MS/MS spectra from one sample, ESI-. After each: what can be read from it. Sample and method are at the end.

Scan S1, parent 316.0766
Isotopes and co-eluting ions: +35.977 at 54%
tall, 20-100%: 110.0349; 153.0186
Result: Likely formula C13H16O9 ([M-H]-, ion C13H15O9-). What was isolated is the M+1 isotope of that ion. Confidence 0.88. It comes off at 100 s. Collision energy 30.

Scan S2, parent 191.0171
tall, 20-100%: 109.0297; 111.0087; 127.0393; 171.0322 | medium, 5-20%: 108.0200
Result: By mass alone: 108.0200 C4H2N3O-. The spectrum may be mixed. It comes off at 189 s. Collision energy 30.

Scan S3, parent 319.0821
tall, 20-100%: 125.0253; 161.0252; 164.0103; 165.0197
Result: Likely formula C16H16O7 ([M-H]-, ion C16H15O7-). A better scan would help confirm this. Confidence 0.88. It comes off at 202 s. Collision energy 30.
Peak assignments: 161.0252: C9H5O3- | 165.0197: C8H5O4-
Candidates for C16H16O7 [M-H]-, with the chance of each: COC1(O)Cc2c(O)cc(O)cc2OC1c1ccc(O)c(O)c1 0.15 | COC1(c2ccc(O)c(O)c2)Oc2cc(O)cc(O)c2CC1O 0.14 | COC1(O)c2ccc(O)cc2OC(c2ccc(O)c(O)c2)C1O 0.03 | other 0.68

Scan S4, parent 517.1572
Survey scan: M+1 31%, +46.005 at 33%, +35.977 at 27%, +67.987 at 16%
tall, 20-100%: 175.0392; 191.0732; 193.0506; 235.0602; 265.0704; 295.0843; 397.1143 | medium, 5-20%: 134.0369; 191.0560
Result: Tentatively COc1cc(C=CC(=O)OCC2OC(OCC3OC(O)C(O)C(O)C3O)C(O)C(O)C2O)ccc1O or a related isomer (C22H30O14, [M-H]-). Confidence 0.67. It comes off at 215 s. Collision energy 30.
Peak assignments: 134.0369: C8H6O2-• | 175.0392: C10H7O3- | 191.0560: C7H11O6- | 193.0506: C10H9O4- | 235.0602: C12H11O5- | 265.0704: C13H13O6- | 397.1143: C18H21O10-
Candidates for C22H30O14 [M-H]-, with the chance of each: COc1cc(C=CC(=O)OCC2OC(OCC3OC(O)C(O)C(O)C3O)C(O)C(O)C2O)ccc1O 0.67 | COc1cc(C=CC(=O)OCC2OC(OC3C(CO)OC(O)C(O)C3O)C(O)C(O)C2O)ccc1O 0.06 | Arillatose B, COc1cc(C=CC(=O)OCC2OC(OC3(CO)OC(CO)C(O)C3O)C(O)C(O)C2O)ccc1O 0.03 | other 0.24

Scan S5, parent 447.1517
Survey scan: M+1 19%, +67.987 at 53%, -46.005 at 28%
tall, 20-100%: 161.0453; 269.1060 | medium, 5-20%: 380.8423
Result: Ion formula probably C19H27O12-. Confidence 0.80. It comes off at 216 s. Collision energy 30.
Peak assignments: 161.0453: C6H9O5-

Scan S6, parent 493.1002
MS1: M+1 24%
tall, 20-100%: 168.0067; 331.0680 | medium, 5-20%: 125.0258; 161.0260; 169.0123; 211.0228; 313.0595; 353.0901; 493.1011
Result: Tentatively O=C(C=Cc1ccc(O)c(O)c1)OC1OC(CO)C(OC(=O)c2cc(O)c(O)c(O)c2)C(O)C1O or a related isomer (C22H22O13, [M-H]-). A better scan would help confirm this. Confidence 0.51. It comes off at 230 s. Collision energy 30.
Peak assignments: 168.0067: C7H4O5-• | 331.0680: C13H15O10- | 493.1011: C22H21O13- precursor

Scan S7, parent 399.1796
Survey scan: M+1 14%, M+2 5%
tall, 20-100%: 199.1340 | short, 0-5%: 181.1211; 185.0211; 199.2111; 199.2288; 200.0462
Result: Unassigned. It comes off at 261 s. Collision energy 30.

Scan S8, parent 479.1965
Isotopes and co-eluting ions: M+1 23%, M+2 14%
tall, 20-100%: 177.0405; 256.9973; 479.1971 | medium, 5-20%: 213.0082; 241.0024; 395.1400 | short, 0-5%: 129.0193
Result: By mass alone: 129.0193 C5H5O4-. Formula candidates: C21H37O8P2-, score 0.47. It comes off at 263 s. Collision energy 30.

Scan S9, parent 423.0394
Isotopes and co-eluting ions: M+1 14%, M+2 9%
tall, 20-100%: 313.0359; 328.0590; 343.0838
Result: Likely formula C18H16O10S ([M-H]-, ion C18H15O10S-). Likely class: Flavonoids. Confidence 0.98. It comes off at 269 s. Collision energy 30.
Peak assignments: 313.0359: C16H9O7- | 328.0590: C17H12O7-•
Candidates for C18H16O10S [M-H]-, with the chance of each: Mikanin 3-O-sulfate, COc1ccc(-c2oc3cc(OC)c(OC)c(O)c3c(=O)c2OS(=O)(=O)O)cc1 0.06 | Quercetin 7,3',4'-trimethyl ether 3-sulfate, COc1cc(O)c2c(=O)c(OS(=O)(=O)O)c(-c3ccc(OC)c(OC)c3)oc2c1 0.04 | COc1ccc(-c2oc3cc(OS(=O)(=O)O)c(OC)c(O)c3c(=O)c2OC)cc1 (in silico) 0.04 | other 0.86

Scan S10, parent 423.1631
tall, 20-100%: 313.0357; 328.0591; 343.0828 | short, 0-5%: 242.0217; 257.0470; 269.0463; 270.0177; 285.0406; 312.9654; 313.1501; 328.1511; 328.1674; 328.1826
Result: Ion formula probably C16H27N2O11-. This ion alone may not settle the call. Some main peaks are unassigned, so the spectrum may be mixed. The spectrum may be mixed. It comes off at 274 s. Collision energy 30.

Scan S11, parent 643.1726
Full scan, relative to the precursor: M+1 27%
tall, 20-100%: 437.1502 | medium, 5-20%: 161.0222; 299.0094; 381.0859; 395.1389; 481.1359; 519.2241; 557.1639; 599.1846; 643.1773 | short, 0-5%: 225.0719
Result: Formula candidates: C22H36N4O14PS-, score 0.24. It comes off at 277 s. Collision energy 30.

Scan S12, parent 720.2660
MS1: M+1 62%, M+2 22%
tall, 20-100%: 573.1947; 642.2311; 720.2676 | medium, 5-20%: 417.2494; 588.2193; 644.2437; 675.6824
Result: Mass differences fit C5H8O4 to 588.2193. Formula candidates: C31H47NO16P-, score 0.38. It comes off at 277 s. Collision energy 30.

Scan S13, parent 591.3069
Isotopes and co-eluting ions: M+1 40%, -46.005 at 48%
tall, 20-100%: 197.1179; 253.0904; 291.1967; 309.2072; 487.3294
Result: Ion formula probably C28H47O13-. Confidence 0.83. It comes off at 292 s. Collision energy 30.
Peak assignments: 197.1179: C11H17O3- | 291.1967: C18H27O3- | 309.2072: C18H29O4-

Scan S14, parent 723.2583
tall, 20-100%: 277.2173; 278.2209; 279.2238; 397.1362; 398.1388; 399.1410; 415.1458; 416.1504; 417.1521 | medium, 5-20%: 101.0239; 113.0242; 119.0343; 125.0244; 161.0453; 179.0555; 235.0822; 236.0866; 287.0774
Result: By mass alone: 125.0244 C6H5O3-, 113.0242 C5H5O3-, 101.0239 C4H5O3-. The spectrum may be mixed. It comes off at 375 s. Collision energy 30.

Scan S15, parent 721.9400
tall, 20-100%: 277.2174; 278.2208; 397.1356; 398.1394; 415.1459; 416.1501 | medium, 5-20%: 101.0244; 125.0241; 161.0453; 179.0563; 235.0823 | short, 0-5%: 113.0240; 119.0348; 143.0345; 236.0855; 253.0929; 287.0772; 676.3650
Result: By mass alone: 125.0241 C6H5O3-, 101.0244 C4H5O3-. The spectrum may be mixed. It comes off at 378 s. Collision energy 30.

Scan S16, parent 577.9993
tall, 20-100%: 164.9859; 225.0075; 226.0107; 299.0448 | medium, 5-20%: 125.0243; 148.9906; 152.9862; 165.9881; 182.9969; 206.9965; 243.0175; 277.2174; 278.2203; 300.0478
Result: Reads as multiply charged ion. This ion alone may not settle the call. Confidence 0.90. The spectrum may be mixed. It comes off at 410 s. Collision energy 30.

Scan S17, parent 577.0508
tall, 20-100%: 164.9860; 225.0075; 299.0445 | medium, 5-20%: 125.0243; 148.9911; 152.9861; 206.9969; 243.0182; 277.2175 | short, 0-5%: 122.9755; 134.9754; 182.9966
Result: By mass alone: 125.0243 C6H5O3-. The spectrum may be mixed. It comes off at 411 s. Collision energy 30.

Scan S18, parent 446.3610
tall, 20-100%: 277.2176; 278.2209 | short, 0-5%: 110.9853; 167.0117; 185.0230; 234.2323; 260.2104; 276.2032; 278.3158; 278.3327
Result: Formula candidates: C23H48N3O5-, score 0.22. The spectrum may be mixed. It comes off at 444 s. Collision energy 30.

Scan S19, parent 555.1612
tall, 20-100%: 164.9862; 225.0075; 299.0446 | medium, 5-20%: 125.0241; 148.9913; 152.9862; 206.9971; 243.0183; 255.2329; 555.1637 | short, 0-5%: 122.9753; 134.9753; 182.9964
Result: By mass alone: 125.0241 C6H5O3-. Formula candidates: C20H32N2O14P-, score 0.31. The spectrum may be mixed. It comes off at 451 s. Collision energy 30.

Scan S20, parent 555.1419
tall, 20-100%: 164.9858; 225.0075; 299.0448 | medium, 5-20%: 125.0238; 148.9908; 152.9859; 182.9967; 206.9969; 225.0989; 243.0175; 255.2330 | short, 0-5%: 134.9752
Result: Formula candidates: C22H27N4O11S-, score 0.20. The spectrum may be mixed. It comes off at 452 s. Collision energy 30.

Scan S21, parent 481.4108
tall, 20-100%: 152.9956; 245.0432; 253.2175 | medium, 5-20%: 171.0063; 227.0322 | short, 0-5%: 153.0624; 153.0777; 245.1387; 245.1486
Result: Reads as multiply charged ion. This ion alone may not settle the call. Confidence 0.90. The spectrum may be mixed. It comes off at 459 s. Collision energy 30.

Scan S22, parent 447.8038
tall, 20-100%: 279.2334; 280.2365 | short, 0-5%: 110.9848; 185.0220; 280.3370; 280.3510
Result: Reads as multiply charged ion. This ion alone may not settle the call. Confidence 0.90. The spectrum may be mixed. It comes off at 477 s. Collision energy 30.

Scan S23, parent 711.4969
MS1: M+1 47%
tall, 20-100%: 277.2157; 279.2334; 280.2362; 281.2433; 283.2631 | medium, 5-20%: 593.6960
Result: Likely formula C40H73O8P ([M-H]-, ion C40H72O8P-). Confidence 0.85. It comes off at 524 s. Collision energy 30.
Peak assignments: 277.2157: C18H29O2- | 279.2334: C18H31O2- | 283.2631: C18H35O2-
Candidates for C40H73O8P [M-H]-, with the chance of each: CCC=CCC=CCC=CCCCCCCCC(=O)OC(COC(=O)CCCCCCCCCCCCCCCCC)COP(=O)(O)OC 0.50 | other 0.50

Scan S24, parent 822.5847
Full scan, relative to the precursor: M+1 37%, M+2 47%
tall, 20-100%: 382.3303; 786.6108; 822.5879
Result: A weak lead: HexCer 38:1;O4, C44H85NO10, [M+Cl]-. Confidence 0.60. It comes off at 602 s. Collision energy 30.
Peak assignments: 786.6108: C44H84NO10- (loss of HCl) | 822.5879: C44H85ClNO10- precursor

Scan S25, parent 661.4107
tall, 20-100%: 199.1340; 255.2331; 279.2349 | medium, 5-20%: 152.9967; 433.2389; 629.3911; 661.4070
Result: Likely formula C34H63O10P ([M-H]-, ion C34H62O10P-). Confidence 0.70. The spectrum may be mixed. It comes off at 603 s. Collision energy 30.
Peak assignments: 199.1340: C11H19O3- | 255.2331: C16H31O2- | 661.4070: C34H62O10P- precursor

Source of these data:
Organism or sample type: Ipomoea batatas
Mass spectrometer: Shimadzu LCMS-9030
Preparation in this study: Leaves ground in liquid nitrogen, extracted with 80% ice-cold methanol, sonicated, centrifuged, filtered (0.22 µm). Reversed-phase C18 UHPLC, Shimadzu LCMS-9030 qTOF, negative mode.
Strain: Bellevue
Method: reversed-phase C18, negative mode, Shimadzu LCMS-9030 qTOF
Extract: 80% methanol
Material: leaves
Run details: number: 4
Study: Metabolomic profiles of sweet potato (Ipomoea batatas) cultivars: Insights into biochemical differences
